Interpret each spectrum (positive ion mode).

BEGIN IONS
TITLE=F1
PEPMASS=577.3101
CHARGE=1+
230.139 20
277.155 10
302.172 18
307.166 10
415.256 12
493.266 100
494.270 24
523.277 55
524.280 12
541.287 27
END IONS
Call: Losses from the precursor: 3 H2O to 523.277. Candidate ion formulas, none certain: C25H45N4O11+ (score 0.11, explains 90%). Eluted at 2.6 min.

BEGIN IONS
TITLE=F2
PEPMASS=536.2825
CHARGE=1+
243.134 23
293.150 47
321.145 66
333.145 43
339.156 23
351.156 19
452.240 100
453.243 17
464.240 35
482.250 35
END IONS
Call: Tentative composition C23H42N3O11+. A better scan would help confirm this. Estimated probability 0.64. Eluted at 2.6 min.
Fragment ions: 243.134 C11H19N2O4+; 293.150 C15H21N2O4+; 452.240 C22H34N3O7+ (CH8O4 lost); 464.240 C23H34N3O7+ (H8O4 lost); 482.250 C23H36N3O8+ (3 H2O lost)

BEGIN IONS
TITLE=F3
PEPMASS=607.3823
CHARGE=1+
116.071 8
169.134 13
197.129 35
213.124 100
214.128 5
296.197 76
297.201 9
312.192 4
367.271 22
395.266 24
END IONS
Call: [M+H]+ of C30H50N6O7; a weak lead is CC(C)C(NC(=O)C1CCCN1)C(=O)NC(C(=O)NC(C(=O)N1CCCC1C(=O)N1CCCC1C(=O)O)C(C)C)C(C)C or something close to it. Estimated probability 0.65. Eluted at 2.6 min.
Fragment ions: 116.071 C5H10NO2+; 169.134 C9H17N2O+; 197.129 C10H17N2O2+; 213.124 C10H17N2O3+; 296.197 C15H26N3O3+; 367.271 C19H35N4O3+; 395.266 C20H35N4O4+
Possible structures for C30H50N6O7 [M+H]+ (probability): 0.65 CC(C)C(NC(=O)C1CCCN1)C(=O)NC(C(=O)NC(C(=O)N1CCCC1C(=O)N1CCCC1C(=O)O)C(C)C)C(C)C; 0.04 CC(C)C(N)C(=O)N1CCCC1C(=O)NC(C(=O)NC(C(=O)N1CCCC1C(=O)N1CCCC1C(=O)O)C(C)C)C(C)C (in silico); 0.31 other

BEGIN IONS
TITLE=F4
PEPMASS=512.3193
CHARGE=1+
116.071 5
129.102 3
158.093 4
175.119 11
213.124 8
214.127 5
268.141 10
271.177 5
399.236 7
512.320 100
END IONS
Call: Ion C23H42N7O6+, likely [M+H]+ of C23H41N7O6; structure open. Estimated probability 0.77. Eluted at 2.6 min.
Fragment ions: 116.071 C5H10NO2+; 158.093 C6H12N3O2+; 175.119 C6H15N4O2+; 213.124 C10H17N2O3+; 268.141 C11H18N5O3+; 271.177 C12H23N4O3+; 399.236 C17H31N6O5+; 512.320 C23H42N7O6+ (precursor)

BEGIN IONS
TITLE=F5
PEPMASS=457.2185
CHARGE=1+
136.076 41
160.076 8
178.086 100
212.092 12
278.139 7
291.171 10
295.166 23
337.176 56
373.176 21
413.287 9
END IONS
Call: Ion C21H33N2O9+, likely [M+H]+ of C21H32N2O9; structure open. Estimated probability 0.80. Eluted at 2.6 min.
Fragment ions: 136.076 C8H10NO+; 160.076 C10H10NO+; 178.086 C10H12NO2+; 212.092 C10H14NO4+; 278.139 C15H20NO4+; 291.171 C16H23N2O3+; 295.166 C15H23N2O4+; 337.176 C17H25N2O5+; 373.176 C20H25N2O5+ (CH8O4 lost)

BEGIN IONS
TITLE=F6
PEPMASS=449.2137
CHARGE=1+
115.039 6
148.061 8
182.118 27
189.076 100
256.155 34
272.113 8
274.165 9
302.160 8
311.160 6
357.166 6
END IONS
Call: Tentative composition C19H33N2O10+. A better scan would help confirm this. Estimated probability 0.73. Eluted at 2.7 min.
Fragment ions: 115.039 C5H7O3+; 148.061 C5H10NO4+; 182.118 C10H16NO2+; 189.076 C8H13O5+; 256.155 C13H22NO4+; 272.113 C12H18NO6+; 274.165 C13H24NO5+; 302.160 C14H24NO6+; 311.160 C15H23N2O5+; 357.166 C16H25N2O7+ (C3H8O3 lost)

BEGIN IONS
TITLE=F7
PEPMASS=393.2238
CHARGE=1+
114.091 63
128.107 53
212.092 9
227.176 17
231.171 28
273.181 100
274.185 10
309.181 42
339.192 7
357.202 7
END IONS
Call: Tentative composition C17H33N2O8+. Estimated probability 0.55. Eluted at 2.7 min.
Fragment ions: 114.091 C6H12NO+; 128.107 C7H14NO+; 212.092 C10H14NO4+; 227.176 C12H23N2O2+; 231.171 C11H23N2O3+; 273.181 C13H25N2O4+; 309.181 C16H25N2O4+ (CH8O4 lost); 339.192 C17H27N2O5+ (3 H2O lost); 357.202 C17H29N2O6+ (2 H2O lost)

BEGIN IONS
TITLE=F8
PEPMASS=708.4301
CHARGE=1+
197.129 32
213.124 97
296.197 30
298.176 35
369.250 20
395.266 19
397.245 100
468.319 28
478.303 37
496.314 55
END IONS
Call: [M+H]+ of C34H57N7O9; probably CC(C)C(NC(=O)C(NC(=O)C1CCCN1C(=O)C(N)C(C)O)C(C)C)C(=O)NC(C(=O)N1CCCC1C(=O)N1CCCC1C(=O)O)C(C)C or a near isomer. Estimated probability 0.80. Eluted at 2.7 min.
Fragment ions: 197.129 C10H17N2O2+; 213.124 C10H17N2O3+; 296.197 C15H26N3O3+; 298.176 C14H24N3O4+; 395.266 C20H35N4O4+; 496.314 C24H42N5O6+
Possible structures for C34H57N7O9 [M+H]+ (probability): 0.80 CC(C)C(NC(=O)C(NC(=O)C1CCCN1C(=O)C(N)C(C)O)C(C)C)C(=O)NC(C(=O)N1CCCC1C(=O)N1CCCC1C(=O)O)C(C)C; 0.20 other

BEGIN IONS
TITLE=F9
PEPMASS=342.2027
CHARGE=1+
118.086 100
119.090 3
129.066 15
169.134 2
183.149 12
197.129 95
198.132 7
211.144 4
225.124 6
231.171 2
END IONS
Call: Tentative composition C16H28N3O5+. Estimated probability 0.85. Eluted at 2.7 min.
Fragment ions: 118.086 C5H12NO2+; 129.066 C5H9N2O2+; 183.149 C10H19N2O+; 197.129 C10H17N2O2+; 211.144 C11H19N2O2+; 225.124 C11H17N2O3+

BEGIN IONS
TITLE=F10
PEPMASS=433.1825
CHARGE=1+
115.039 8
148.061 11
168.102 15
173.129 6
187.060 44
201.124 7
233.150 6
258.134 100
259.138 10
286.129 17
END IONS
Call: Candidate ion formulas, none certain: C18H29N2O10+ (score 0.52, explains 92%). Assuming C18H29N2O10+: main product ions: 286.129 C13H20NO6+, 258.134 C12H20NO5+, 233.150 C10H21N2O4+, 201.124 C9H17N2O3+, 187.060 C8H11O5+, 173.129 C8H17N2O2+, 168.102 C9H14NO2+, 148.061 C5H10NO4+, 115.039 C5H7O3+. Eluted at 2.7 min.

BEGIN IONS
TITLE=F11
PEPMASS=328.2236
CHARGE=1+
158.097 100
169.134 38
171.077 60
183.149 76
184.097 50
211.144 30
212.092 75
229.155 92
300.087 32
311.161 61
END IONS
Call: Ion C16H30N3O4+, likely [M+H]+ of C16H29N3O4; structure open. A better scan would help confirm this. Estimated probability 0.92. Eluted at 2.7 min.
Fragment ions: 158.097 C11H12N+; 169.134 C9H17N2O+; 171.077 C7H11N2O3+; 183.149 C10H19N2O+; 184.097 C9H14NO3+; 211.144 C11H19N2O2+; 212.092 C10H14NO4+; 229.155 C11H21N2O3+ (C5H9NO lost)

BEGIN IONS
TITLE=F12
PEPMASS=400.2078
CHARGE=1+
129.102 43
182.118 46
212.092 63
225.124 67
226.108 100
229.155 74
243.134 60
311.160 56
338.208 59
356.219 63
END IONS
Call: Ion C18H30N3O7+, likely [M+H]+ of C18H29N3O7; structure open. Estimated probability 0.85. Eluted at 2.7 min.
Fragment ions: 182.118 C10H16NO2+; 212.092 C10H14NO4+; 225.124 C11H17N2O3+; 226.108 C11H16NO4+; 229.155 C11H21N2O3+; 243.134 C11H19N2O4+; 311.160 C15H23N2O5+ (C3H7NO2 lost); 338.208 C17H28N3O4+ (CH2O3 lost); 356.219 C17H30N3O5+ (CO2 lost)

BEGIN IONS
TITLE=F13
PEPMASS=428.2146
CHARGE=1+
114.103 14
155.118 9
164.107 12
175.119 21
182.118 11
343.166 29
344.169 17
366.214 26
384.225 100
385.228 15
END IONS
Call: Losses from the precursor: CO2 to 384.225. Fragments with one fitting formula: 164.107 C10H14NO+, 155.118 C8H15N2O+, 114.103 C5H12N3+. Eluted at 2.7 min.

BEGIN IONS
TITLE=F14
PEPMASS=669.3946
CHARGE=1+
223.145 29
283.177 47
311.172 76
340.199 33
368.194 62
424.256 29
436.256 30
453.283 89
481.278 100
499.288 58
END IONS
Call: Ion C30H53N8O9+, likely [M+H]+ of C30H52N8O9; structure open. Estimated probability 0.89. Eluted at 2.7 min.
Fragment ions: 223.145 C12H19N2O2+; 283.177 C13H23N4O3+; 340.199 C15H26N5O4+; 368.194 C16H26N5O5+; 424.256 C20H34N5O5+; 481.278 C22H37N6O6+; 499.288 C22H39N6O7+

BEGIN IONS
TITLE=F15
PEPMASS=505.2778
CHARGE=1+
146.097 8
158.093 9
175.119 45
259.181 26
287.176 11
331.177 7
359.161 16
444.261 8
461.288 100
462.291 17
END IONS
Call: Ion C24H37N6O6+, likely [M+H]+ of C24H36N6O6; structure open. Estimated probability 0.86. Eluted at 2.7 min.
Fragment ions: 146.097 C10H12N+; 158.093 C6H12N3O2+; 175.119 C6H15N4O2+; 259.181 C16H23N2O+; 287.176 C17H23N2O2+; 331.177 C17H23N4O3+; 359.161 C19H23N2O5+; 444.261 C23H34N5O4+ (CH3NO2 lost); 461.288 C23H37N6O4+ (CO2 lost)

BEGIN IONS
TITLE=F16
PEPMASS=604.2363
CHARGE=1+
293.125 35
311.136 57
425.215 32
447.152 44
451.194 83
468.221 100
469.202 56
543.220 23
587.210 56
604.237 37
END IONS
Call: Losses from the precursor: NH3 to 587.210. Candidate ion formulas, none certain: C26H42N3O9S2+ (score 0.28, explains 97%); C25H38N3O14+ (score 0.16, explains 93%). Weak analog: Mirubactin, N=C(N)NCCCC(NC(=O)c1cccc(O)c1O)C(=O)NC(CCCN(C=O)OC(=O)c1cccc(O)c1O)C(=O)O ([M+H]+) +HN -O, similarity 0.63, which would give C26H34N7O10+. Eluted at 2.8 min.

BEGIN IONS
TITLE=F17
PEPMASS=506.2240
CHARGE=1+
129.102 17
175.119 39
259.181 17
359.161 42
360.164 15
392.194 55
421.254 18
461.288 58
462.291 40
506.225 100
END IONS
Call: Ion C23H32N5O8+, likely [M+H]+ of C23H31N5O8; structure open. A better scan would help confirm this. Estimated probability 0.85. Eluted at 2.8 min.
Fragment ions: 175.119 C6H15N4O2+; 259.181 C16H23N2O+; 359.161 C19H23N2O5+; 392.194 C18H26N5O5+; 506.225 C23H32N5O8+ (precursor)
Possible structures for C23H31N5O8 [M+H]+ (probability): 0.13 CC(=O)NC(CO)C(=O)NC(CC(N)=O)C(=O)N1CCCC1C(=O)NC(Cc1ccccc1)C(=O)O (in silico); 0.87 other

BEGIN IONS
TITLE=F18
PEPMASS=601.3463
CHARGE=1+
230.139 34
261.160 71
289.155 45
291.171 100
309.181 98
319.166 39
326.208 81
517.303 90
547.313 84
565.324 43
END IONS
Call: Ion C28H49N4O10+, likely [M+H]+ of C28H48N4O10; structure open. Estimated probability 0.72. Eluted at 2.8 min.
Fragment ions: 230.139 C11H20NO4+; 261.160 C15H21N2O2+; 289.155 C16H21N2O3+; 291.171 C16H23N2O3+; 309.181 C16H25N2O4+; 319.166 C17H23N2O4+; 326.208 C16H28N3O4+; 547.313 C28H43N4O7+ (3 H2O lost); 565.324 C28H45N4O8+ (2 H2O lost)

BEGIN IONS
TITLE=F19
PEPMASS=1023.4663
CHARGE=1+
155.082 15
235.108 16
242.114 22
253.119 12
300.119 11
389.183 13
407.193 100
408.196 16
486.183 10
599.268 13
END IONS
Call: Fragments with one fitting formula: 155.082 C7H11N2O2+. Eluted at 2.8 min.

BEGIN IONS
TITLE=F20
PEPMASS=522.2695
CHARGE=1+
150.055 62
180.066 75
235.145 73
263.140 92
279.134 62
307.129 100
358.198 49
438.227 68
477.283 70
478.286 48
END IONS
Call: Tentative composition C27H40NO9+. This spectrum alone may not be enough to confirm it. Eluted at 2.8 min.

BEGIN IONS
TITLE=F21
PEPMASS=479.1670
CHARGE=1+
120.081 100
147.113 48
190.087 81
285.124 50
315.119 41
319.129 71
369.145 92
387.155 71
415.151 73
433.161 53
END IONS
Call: Ion C22H27N2O10+, likely [M+H]+ of C22H26N2O10; structure open. Estimated probability 0.88. Eluted at 2.8 min.
Fragment ions: 147.113 C6H15N2O2+; 190.087 C11H12NO2+; 285.124 C16H17N2O3+; 315.119 C13H19N2O7+; 319.129 C16H19N2O5+; 369.145 C20H21N2O5+; 387.155 C20H23N2O6+ (C2H4O4 lost); 415.151 C21H23N2O7+ (CH2O2 + H2O lost); 433.161 C21H25N2O8+ (CH2O2 lost)

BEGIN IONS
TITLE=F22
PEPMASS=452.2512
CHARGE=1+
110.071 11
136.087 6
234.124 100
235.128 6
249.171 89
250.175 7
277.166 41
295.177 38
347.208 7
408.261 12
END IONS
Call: Tentative composition C21H34N5O6+. Estimated probability 0.60. Eluted at 2.9 min.
Fragment ions: 110.071 C5H8N3+; 136.087 C7H10N3+; 234.124 C12H16N3O2+; 249.171 C13H21N4O+; 277.166 C14H21N4O2+; 295.177 C14H23N4O3+; 347.208 C18H27N4O3+; 408.261 C20H34N5O4+ (CO2 lost)

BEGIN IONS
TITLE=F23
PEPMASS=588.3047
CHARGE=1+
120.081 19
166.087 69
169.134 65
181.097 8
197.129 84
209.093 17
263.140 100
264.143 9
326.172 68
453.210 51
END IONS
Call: [M+H]+ of C29H41N5O8; probably CC(C)C(NC(=O)C1CCCN1)C(=O)NC(CCC(=O)O)C(=O)N1CCCC1C(=O)NC(Cc1ccccc1)C(=O)O or a near isomer. Estimated probability 0.78. Eluted at 2.9 min.
Fragment ions: 166.087 C9H12NO2+; 169.134 C9H17N2O+; 181.097 C9H13N2O2+; 197.129 C10H17N2O2+; 209.093 C10H13N2O3+; 263.140 C14H19N2O3+; 326.172 C15H24N3O5+; 453.210 C21H31N3O8+•
Possible structures for C29H41N5O8 [M+H]+ (probability): 0.78 CC(C)C(NC(=O)C1CCCN1)C(=O)NC(CCC(=O)O)C(=O)N1CCCC1C(=O)NC(Cc1ccccc1)C(=O)O; 0.22 other

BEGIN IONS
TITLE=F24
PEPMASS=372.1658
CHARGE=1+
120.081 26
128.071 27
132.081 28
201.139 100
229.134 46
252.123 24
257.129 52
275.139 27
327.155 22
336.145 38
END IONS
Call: Ion formula C17H26NO8+; adduct and structure open. A better scan would help confirm this. Much of the strong signal is not assigned to this ion. Eluted at 2.9 min.

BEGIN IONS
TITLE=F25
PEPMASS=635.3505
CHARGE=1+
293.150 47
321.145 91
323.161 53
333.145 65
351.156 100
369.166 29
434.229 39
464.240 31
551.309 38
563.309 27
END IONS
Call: Unknown. Eluted at 2.9 min.

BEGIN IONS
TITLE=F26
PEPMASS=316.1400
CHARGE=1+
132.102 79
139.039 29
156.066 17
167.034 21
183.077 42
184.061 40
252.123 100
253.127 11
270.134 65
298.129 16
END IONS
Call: Ion C14H22NO7+, likely [M+H]+ of C14H21NO7; structure open. Likely class: Carboxylic acids and derivatives. Estimated probability 0.90. Eluted at 3.0 min.
Fragment ions: 132.102 C6H14NO2+; 139.039 C7H7O3+; 156.066 C7H10NO3+; 167.034 C8H7O4+; 184.061 C8H10NO4+; 252.123 C13H18NO4+ (CH2O2 + H2O lost); 270.134 C13H20NO5+ (CH2O2 lost); 298.129 C14H20NO6+ (H2O lost)

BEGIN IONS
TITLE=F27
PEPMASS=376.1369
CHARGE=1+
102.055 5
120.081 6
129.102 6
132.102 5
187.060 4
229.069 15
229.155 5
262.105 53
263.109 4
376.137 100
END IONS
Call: Tentative composition C17H23NNaO7+. Estimated probability 0.55. Eluted at 3.0 min.
Fragment ions: 102.055 C4H8NO2+; 132.102 C6H14NO2+; 187.060 C8H11O5+; 229.069 C8H14NaO6+; 262.105 C12H17NNaO4+; 376.137 C17H23NNaO7+ (precursor)

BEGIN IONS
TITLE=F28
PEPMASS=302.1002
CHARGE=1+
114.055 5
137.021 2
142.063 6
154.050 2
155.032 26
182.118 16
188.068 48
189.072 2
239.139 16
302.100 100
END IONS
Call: [M+Na]+ of C14H17NO5; a weak lead is 5-[[(1S)-1-carboxy-2-phenylethyl]amino]-5-oxopentanoic acid, O=C(O)CCCC(=O)NC(Cc1ccccc1)C(=O)O or something close to it. Likely class: Carboxylic acids and derivatives. Estimated probability 0.50. Eluted at 3.0 min.
Fragment ions: 114.055 C5H8NO2+; 137.021 C5H6NaO3+; 142.063 C8H9NNa+; 154.050 C7H8NO3+; 155.032 C5H8NaO4+; 182.118 C10H16NO2+; 188.068 C9H11NNaO2+; 302.100 C14H17NNaO5+ (precursor)

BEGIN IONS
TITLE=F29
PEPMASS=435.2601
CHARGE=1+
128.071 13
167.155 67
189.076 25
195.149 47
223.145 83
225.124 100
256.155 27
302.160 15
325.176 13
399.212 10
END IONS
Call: Ion C22H35N4O5+, likely [M+H]+ of C22H34N4O5; structure open. A better scan would help confirm this. Estimated probability 0.76. Eluted at 3.1 min.
Fragment ions: 128.071 C6H10NO2+; 167.155 C10H19N2+; 189.076 C8H13O5+; 195.149 C11H19N2O+; 223.145 C12H19N2O2+; 225.124 C11H17N2O3+; 256.155 C13H22NO4+; 325.176 C16H25N2O5+

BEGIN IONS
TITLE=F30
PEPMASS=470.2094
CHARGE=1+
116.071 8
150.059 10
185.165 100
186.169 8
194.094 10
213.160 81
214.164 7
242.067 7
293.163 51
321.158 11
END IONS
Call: Fragments with one fitting formula: 116.071 C5H10NO2+. Eluted at 3.1 min.

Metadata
Source: Streptomyces sp. BK438
Mass spectrometer: Q Exactive
Method: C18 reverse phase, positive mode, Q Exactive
Extract: methanol-water (1:1)
Medium: R2A
Strain: Streptomyces sp. BK438
Material: culture supernatant
Project: Populus trees 153 microbial isolates
MassIVE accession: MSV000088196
